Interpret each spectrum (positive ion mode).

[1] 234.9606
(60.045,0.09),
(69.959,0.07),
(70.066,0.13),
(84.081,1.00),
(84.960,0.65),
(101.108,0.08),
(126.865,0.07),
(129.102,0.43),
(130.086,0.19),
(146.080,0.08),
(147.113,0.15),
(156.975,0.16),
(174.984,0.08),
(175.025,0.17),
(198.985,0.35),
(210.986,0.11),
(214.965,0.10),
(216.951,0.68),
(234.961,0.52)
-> Likely inorganic or metal-containing ion. A better scan would help confirm this. Estimated probability 0.78. Eluted at 12 s.

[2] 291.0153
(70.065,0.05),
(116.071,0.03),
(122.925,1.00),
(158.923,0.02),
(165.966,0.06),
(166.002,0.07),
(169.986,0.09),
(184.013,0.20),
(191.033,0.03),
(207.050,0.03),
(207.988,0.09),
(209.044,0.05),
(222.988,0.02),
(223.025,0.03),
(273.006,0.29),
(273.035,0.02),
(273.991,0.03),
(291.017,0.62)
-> Neutral losses: H2O to 273.006. By mass alone: 70.065 C4H8N+. Formula: undetermined. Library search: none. Eluted at 13 s.

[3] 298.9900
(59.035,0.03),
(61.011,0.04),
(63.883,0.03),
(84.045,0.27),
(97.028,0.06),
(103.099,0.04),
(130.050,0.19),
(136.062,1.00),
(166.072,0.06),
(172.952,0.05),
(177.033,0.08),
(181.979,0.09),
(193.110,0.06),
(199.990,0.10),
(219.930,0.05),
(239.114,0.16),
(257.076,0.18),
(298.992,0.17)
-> By mass alone: 97.028 C5H5O2+, 84.045 C4H6NO+. Formula: undetermined. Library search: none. Eluted at 19 s.

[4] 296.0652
(86.097,0.16) C5H12N+,
(104.107,1.00) C5H14NO+ choline,
(105.110,0.03),
(169.986,0.08),
(236.992,0.27) C5H11KO6P+ (*CCOP(=O)([O-])OCC(O)CO),
(249.040,0.02),
(296.066,0.23) C8H20KNO6P+ (precursor)
-> [M+K]+ of C8H20NO6P, probably Glycero-3-phosphocholine, C[N+](C)(C)CCOP(=O)([O-])OCC(O)CO. Estimated probability 0.82. Eluted at 15 s.
Chance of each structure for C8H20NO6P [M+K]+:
- Glycero-3-phosphocholine, C[N+](C)(C)CCOP(=O)([O-])OCC(O)CO (0.82)
- other (0.18)

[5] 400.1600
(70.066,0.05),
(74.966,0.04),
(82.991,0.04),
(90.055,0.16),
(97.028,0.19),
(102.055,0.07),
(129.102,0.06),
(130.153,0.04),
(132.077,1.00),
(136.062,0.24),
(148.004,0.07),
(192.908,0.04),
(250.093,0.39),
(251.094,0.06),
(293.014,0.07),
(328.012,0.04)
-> By mass alone: 136.062 C5H6N5+, 102.055 C4H8NO2+, 97.028 C5H5O2+, 90.055 C3H8NO2+, 70.066 C4H8N+. Formula: undetermined. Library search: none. Eluted at 21 s.

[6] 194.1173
(58.066,0.19) C3H8N+,
(107.049,0.03) C7H7O+,
(135.044,0.63) C8H7O2+,
(194.118,1.00) C11H16NO2+ (precursor)
-> Tentatively (4-carboxyphenyl)methyl-trimethylazanium, C[N+](C)(C)Cc1ccc(C(=O)O)cc1 (C11H16NO2, [M]+). Estimated probability 0.58. Eluted at 3 s.
Chance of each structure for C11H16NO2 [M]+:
- (4-carboxyphenyl)methyl-trimethylazanium, C[N+](C)(C)Cc1ccc(C(=O)O)cc1 (0.58)
- (3-carboxyphenyl)methyl-trimethylazanium, C[N+](C)(C)Cc1cccc(C(=O)O)c1 (0.06)
- other (0.36)

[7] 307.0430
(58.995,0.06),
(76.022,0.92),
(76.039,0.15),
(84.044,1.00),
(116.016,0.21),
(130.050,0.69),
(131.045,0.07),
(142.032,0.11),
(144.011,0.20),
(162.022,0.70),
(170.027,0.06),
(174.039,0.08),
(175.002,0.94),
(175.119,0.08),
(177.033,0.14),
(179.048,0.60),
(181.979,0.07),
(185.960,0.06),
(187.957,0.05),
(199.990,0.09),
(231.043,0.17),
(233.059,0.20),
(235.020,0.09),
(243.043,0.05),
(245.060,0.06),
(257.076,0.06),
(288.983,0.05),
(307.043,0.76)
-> Neutral losses: C5H8O4 to 175.002. By mass alone: 130.050 C5H8NO3+, 84.044 C4H6NO+, 76.039 C2H6NO2+. Formula: undetermined. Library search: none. Eluted at 16 s.

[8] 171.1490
(55.055,0.06) C4H7+,
(72.045,0.80) C3H6NO+,
(83.086,0.20) C6H11+,
(89.071,1.00) C3H9N2O+,
(89.940,0.06),
(93.057,0.02),
(107.951,0.03),
(125.961,0.07),
(130.967,0.16),
(148.977,0.36),
(171.149,0.95) C9H19N2O+ (precursor)
-> Tentatively 3-Cyclohexyl-1,1-dimethylurea, CN(C)C(=O)NC1CCCCC1 (C9H18N2O, [M+H]+). Estimated probability 0.58. Eluted at 3 s.
Chance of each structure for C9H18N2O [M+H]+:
- 3-Cyclohexyl-1,1-dimethylurea, CN(C)C(=O)NC1CCCCC1 (0.58)
- other (0.42)

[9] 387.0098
(84.081,0.08) C5H10N+,
(119.010,0.02),
(120.966,0.02),
(134.984,0.75),
(136.940,0.08),
(163.969,0.03),
(172.952,0.03),
(174.039,0.06) C6H8NO5+,
(175.002,0.80),
(181.979,0.27),
(199.990,0.22),
(250.972,1.00) C5H9KO7P+,
(272.969,0.19) C9H5KN3O3P+•,
(288.983,0.42),
(290.980,0.10),
(306.994,0.55),
(307.046,0.03),
(387.010,0.55) C10H13KN4O8P+ (precursor)
-> [M+K]+ of C10H13N4O8P, probably Inosine-5'-monophosphate, O=c1nc[nH]c2c1ncn2C1OC(COP(=O)(O)O)C(O)C1O. Estimated probability 0.87. Eluted at 16 s.
Chance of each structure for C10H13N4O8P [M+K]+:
- Inosine-5'-monophosphate, O=c1nc[nH]c2c1ncn2C1OC(COP(=O)(O)O)C(O)C1O (0.87)
- other (0.13)

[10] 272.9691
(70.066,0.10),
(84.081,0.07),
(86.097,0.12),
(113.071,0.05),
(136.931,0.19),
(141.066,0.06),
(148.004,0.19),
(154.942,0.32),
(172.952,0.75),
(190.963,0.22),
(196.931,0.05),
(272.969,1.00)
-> Likely inorganic or metal-containing ion. Estimated probability 0.80. Eluted at 23 s.

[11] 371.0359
(119.010,0.72) C5H4NaO2+,
(120.966,1.00),
(159.028,0.65) C5H4N4NaO+,
(166.002,0.03),
(184.012,0.10),
(191.033,0.04),
(209.044,0.03),
(234.998,0.35),
(256.992,0.02),
(273.006,0.22),
(275.003,0.04),
(291.016,0.50),
(292.018,0.05),
(371.037,0.11) C10H13N4NaO8P+ (precursor)
-> [M+Na]+ of C10H13N4O8P, probably Inosine-5'-monophosphate, O=c1nc[nH]c2c1ncn2C1OC(COP(=O)(O)O)C(O)C1O. Class: Purine nucleotides. Estimated probability 0.71. Eluted at 16 s.
Chance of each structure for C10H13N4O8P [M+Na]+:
- Inosine-5'-monophosphate, O=c1nc[nH]c2c1ncn2C1OC(COP(=O)(O)O)C(O)C1O (0.71)
- other (0.29)

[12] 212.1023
(83.060,0.02),
(96.068,0.16),
(109.076,1.00) C6H9N2+,
(124.087,0.04),
(125.071,0.02),
(126.103,0.09) C6H12N3+,
(150.103,0.03),
(153.066,0.19) C7H9N2O2+ (*C(Cc1cncn1C)C(=O)O),
(166.097,0.06) C8H12N3O+,
(168.113,0.15) C8H14N3O+,
(170.092,0.17) C7H12N3O2+,
(194.093,0.09) C9H12N3O2+,
(212.103,0.89) C9H14N3O3+ (precursor)
-> [M+H]+ of C9H13N3O3, probably N-Acetyl-3-methylhistidine, CC(=O)NC(Cc1cncn1C)C(=O)O. Estimated probability 0.71. Eluted at 13 s.
Chance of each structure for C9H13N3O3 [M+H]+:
- N-Acetyl-3-methylhistidine, CC(=O)NC(Cc1cncn1C)C(=O)O (0.71)
- N-Acetyl-1-methyl-histidine, CC(=O)NC(Cc1cn(C)cn1)C(=O)O (0.07)
- other (0.22)

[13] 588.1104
(97.029,0.13) C5H5O2+,
(136.062,1.00) C5H6N5+,
(232.083,0.06) C10H10N5O2+,
(241.129,0.03),
(348.070,0.06),
(424.965,0.02),
(428.036,0.10)
-> [M+H]+ of C17H27N5O14P2; probably CCOC1OC(COP(=O)(O)OP(=O)(O)OCC2OC(n3cnc4c(N)ncnc43)C(O)C2O)C(O)C1O or a near isomer. Estimated probability 0.70. Eluted at 18 s.
Chance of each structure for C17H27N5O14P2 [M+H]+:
- CCOC1OC(COP(=O)(O)OP(=O)(O)OCC2OC(n3cnc4c(N)ncnc43)C(O)C2O)C(O)C1O (0.70)
- other (0.30)

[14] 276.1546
(67.000,0.06),
(84.045,0.13) C4H6NO+,
(84.081,1.00) C5H10N+,
(85.028,0.27) C4H5O2+,
(113.000,0.96),
(129.102,0.07) C6H13N2O+,
(130.050,0.12) C5H8NO3+,
(130.086,0.86) C6H12NO2+,
(147.113,0.81) C6H15N2O2+,
(154.942,0.12),
(167.119,0.06),
(172.953,0.41),
(184.898,0.06),
(187.916,0.12),
(188.925,0.10),
(200.086,0.07),
(212.948,0.13),
(213.124,0.10) C10H17N2O3+,
(252.919,0.13),
(259.131,0.07),
(270.931,0.09),
(276.157,0.07) C11H22N3O5+ (precursor)
-> [M+H]+ of C11H21N3O5; a weak lead is NC(CCCCNC(=O)CCC(N)C(=O)O)C(=O)O or something close to it. Estimated probability 0.52. Eluted at 22 s.
Chance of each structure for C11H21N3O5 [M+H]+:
- NC(CCCCNC(=O)CCC(N)C(=O)O)C(=O)O (0.31)
- gamma-Glutamyllysine, NCCCCC(NC(=O)CCC(N)C(=O)O)C(=O)O (0.25)
- other (0.44)

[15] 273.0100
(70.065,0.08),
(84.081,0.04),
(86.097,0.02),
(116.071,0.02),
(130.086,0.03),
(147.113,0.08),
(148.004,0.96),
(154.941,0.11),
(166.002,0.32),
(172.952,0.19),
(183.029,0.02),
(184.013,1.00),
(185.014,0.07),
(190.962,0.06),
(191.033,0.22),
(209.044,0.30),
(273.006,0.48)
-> By mass alone: 70.065 C4H8N+. Formula: undetermined. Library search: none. Eluted at 17 s.

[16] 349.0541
(97.028,0.12) C5H5O2+,
(136.062,0.20),
(137.046,1.00) C5H5N4O+,
(138.050,0.02),
(201.933,0.04)
-> Tentatively Inosine-5'-monophosphate, O=c1nc[nH]c2c1ncn2C1OC(COP(=O)(O)O)C(O)C1O (C10H13N4O8P, [M+H]+). Estimated probability 0.68. Eluted at 19 s.
Chance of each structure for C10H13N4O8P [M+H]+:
- Inosine-5'-monophosphate, O=c1nc[nH]c2c1ncn2C1OC(COP(=O)(O)O)C(O)C1O (0.68)
- other (0.32)

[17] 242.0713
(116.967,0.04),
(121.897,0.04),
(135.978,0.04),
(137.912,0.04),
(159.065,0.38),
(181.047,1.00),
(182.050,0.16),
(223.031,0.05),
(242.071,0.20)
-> [M+Na]+ of C9H14O6, probably triacetin, CC(=O)OCC(COC(C)=O)OC(C)=O. Class: Glycerolipids. What was isolated is the M+1 isotope of that ion. Estimated probability 0.84. Eluted at 4 s.

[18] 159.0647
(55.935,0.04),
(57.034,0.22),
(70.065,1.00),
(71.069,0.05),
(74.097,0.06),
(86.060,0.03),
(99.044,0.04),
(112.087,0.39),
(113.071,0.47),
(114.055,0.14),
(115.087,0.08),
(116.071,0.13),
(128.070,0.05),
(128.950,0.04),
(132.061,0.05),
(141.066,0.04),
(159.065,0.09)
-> By mass alone: 114.055 C5H8NO2+, 113.071 C5H9N2O+, 57.034 C3H5O+. Formula: undetermined. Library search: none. Eluted at 13 s.

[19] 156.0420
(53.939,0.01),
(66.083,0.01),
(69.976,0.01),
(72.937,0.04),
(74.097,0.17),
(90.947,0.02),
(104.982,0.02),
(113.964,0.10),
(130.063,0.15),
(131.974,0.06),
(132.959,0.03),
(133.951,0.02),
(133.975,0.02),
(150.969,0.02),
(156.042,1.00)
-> Likely inorganic or metal-containing ion. A better scan would help confirm this. Estimated probability 0.78. Eluted at 3 s.

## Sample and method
Organism or sample type: Mus musculus
Instrument: Q Exactive
Method: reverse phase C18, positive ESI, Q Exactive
Extract: methanol-water (1:1)
Title: ABX 3D Mouse Plates 1-16
Accession: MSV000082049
